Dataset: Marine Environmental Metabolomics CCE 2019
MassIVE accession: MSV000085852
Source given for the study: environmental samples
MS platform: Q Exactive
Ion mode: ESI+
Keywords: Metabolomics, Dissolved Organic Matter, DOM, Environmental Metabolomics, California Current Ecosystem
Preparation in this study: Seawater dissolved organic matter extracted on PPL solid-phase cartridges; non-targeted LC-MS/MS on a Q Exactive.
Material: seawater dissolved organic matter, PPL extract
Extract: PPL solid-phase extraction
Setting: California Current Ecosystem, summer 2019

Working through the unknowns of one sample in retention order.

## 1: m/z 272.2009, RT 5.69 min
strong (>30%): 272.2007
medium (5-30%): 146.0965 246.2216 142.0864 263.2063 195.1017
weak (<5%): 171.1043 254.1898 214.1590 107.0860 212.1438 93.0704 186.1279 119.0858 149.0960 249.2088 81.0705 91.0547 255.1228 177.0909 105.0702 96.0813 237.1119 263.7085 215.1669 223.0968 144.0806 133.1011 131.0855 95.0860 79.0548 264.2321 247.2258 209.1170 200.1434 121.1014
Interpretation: Likely formula C18H25NO ([M+H]+, ion C18H26NO+). A better scan would help confirm this.
Fragment ions: 79.0548 = C6H7+; 81.0705 = C6H9+; 91.0547 = C7H7+; 93.0704 = C7H9+; 95.0860 = C7H11+; 96.0813 = C6H10N+; 105.0702 = C8H9+; 107.0860 = C8H11+; 119.0858 = C9H11+; 121.1014 = C9H13+; 131.0855 = C10H11+; 133.1011 = C10H13+; 144.0806 = C10H10N+; 146.0965 = C10H12N+; 149.0960 = C10H13O+; 171.1043 = C12H13N+•; 186.1279 = C13H16N+; 200.1434 = C14H18N+; 212.1438 = C15H18N+; 214.1590 = C15H20N+; 215.1669 = C15H21N+•; 272.2007 = C18H26NO+ (precursor)

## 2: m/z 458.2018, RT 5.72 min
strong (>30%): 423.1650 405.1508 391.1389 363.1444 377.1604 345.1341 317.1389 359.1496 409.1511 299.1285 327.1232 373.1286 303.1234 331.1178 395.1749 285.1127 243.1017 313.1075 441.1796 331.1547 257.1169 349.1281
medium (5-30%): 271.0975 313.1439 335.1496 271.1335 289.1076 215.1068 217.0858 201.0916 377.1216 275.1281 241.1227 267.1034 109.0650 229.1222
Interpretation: Likely formula C21H28O10 ([M+NH4]+, ion C21H32NO10+).
Fragment ions: 109.0650 = C7H9O+; 201.0916 = C13H13O2+; 215.1068 = C14H15O2+; 217.0858 = C13H13O3+; 229.1222 = C15H17O2+; 241.1227 = C16H17O2+; 243.1017 = C15H15O3+; 275.1281 = C16H19O4+; 299.1285 = C18H19O4+; 313.1075 = C18H17O5+; 313.1439 = C19H21O4+; 317.1389 = C18H21O5+; 327.1232 = C19H19O5+; 331.1178 = C18H19O6+; 331.1547 = C19H23O5+; 335.1496 = C18H23O6+; 345.1341 = C19H21O6+; 359.1496 = C20H23O6+; 363.1444 = C19H23O7+; 373.1286 = C20H21O7+; 377.1604 = C20H25O7+; 409.1511 = C20H25O9+

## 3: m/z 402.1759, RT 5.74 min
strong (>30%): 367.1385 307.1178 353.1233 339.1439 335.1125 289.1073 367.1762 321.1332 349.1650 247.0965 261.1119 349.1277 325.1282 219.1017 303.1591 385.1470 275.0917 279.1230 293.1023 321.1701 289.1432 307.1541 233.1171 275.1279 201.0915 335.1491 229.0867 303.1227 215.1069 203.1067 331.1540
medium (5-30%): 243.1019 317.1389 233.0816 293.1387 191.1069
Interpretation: Likely formula C18H24O9 ([M+NH4]+, ion C18H28NO9+).

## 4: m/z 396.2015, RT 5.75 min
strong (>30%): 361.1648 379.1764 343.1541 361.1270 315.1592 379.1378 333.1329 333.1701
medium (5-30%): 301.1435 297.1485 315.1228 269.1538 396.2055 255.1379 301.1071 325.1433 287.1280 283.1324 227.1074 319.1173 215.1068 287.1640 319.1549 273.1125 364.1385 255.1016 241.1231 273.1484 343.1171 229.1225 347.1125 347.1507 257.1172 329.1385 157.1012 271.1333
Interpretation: Likely formula C20H26O7 ([M+NH4]+, ion C20H30NO7+).

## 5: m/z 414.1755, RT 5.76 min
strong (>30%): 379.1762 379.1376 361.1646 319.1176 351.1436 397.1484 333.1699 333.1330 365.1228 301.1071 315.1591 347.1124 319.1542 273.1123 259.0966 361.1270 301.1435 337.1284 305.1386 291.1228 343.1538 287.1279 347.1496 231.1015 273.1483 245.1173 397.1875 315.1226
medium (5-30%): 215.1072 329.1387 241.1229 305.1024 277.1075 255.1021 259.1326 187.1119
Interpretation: Likely formula C19H24O9 ([M+NH4]+, ion C19H28NO9+).

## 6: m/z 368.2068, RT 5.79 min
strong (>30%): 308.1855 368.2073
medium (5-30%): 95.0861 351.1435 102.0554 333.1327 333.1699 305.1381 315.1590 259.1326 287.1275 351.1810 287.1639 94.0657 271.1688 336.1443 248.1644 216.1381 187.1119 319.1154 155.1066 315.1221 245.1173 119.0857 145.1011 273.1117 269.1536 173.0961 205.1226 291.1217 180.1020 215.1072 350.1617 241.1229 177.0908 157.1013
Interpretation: Likely formula C19H29NO6 ([M+H]+, ion C19H30NO6+).

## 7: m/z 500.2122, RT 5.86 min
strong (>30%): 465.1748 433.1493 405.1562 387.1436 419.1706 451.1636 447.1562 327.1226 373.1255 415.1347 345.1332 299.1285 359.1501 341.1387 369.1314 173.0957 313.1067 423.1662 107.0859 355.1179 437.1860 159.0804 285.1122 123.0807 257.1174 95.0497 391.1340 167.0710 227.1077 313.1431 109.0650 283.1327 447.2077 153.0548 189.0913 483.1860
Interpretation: Composition C23H34NO11+; not identified further.

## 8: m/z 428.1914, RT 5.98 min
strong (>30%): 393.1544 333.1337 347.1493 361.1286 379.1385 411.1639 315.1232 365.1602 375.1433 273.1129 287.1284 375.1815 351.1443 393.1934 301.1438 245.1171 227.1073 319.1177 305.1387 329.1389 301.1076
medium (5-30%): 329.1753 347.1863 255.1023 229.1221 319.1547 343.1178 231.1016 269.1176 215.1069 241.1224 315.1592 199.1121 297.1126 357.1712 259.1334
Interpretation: Likely formula C20H26O9 ([M+NH4]+, ion C20H30NO9+).
Fragment ions: 199.1121 = C14H15O+; 215.1069 = C14H15O2+; 227.1073 = C15H15O2+; 229.1221 = C15H17O2+; 231.1016 = C14H15O3+; 245.1171 = C15H17O3+; 259.1334 = C16H19O3+; 269.1176 = C17H17O3+; 287.1284 = C17H19O4+; 297.1126 = C18H17O4+; 301.1076 = C17H17O5+; 301.1438 = C18H21O4+; 305.1387 = C17H21O5+; 315.1232 = C18H19O5+; 319.1547 = C18H23O5+; 329.1389 = C19H21O5+; 333.1337 = C18H21O6+; 343.1178 = C19H19O6+; 347.1493 = C19H23O6+; 351.1443 = C18H23O7+; 361.1286 = C19H21O7+; 365.1602 = C19H25O7+
